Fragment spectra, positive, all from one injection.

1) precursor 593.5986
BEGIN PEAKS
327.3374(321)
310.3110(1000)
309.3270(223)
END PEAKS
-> Likely CCCCCCCCCCCCCCCCCC(=O)NCCNC(=O)CCCCCCCCCCCCCCCCC or a close isomer (C38H76N2O2, [M+H]+). Confidence 0.75. RT = 24.0 min.
Annotated peaks: 309.3270 = C20H41N2+; 310.3110 = C20H40NO+; 327.3374 = C20H43N2O+
Chance of each structure for C38H76N2O2 [M+H]+: CCCCCCCCCCCCCCCCCC(=O)NCCNC(=O)CCCCCCCCCCCCCCCCC: 0.75; something else: 0.25

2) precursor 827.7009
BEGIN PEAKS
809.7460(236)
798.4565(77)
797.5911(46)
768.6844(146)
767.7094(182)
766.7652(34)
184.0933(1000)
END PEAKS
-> Best ion formula, uncertain: C48H96N2O6P+. RT = 23.8 min

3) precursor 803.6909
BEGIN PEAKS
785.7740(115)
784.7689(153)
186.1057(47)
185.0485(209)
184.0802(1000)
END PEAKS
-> Best ion formula, uncertain: C46H94N2O6P+. What was isolated is the M+2 isotope of that ion. RT = 23.8 min

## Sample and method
Mass spectrometer: LTQ Velos ETD
Method: LC-MS/MS lipidomics positive mode
Run type: pooled QC
Study: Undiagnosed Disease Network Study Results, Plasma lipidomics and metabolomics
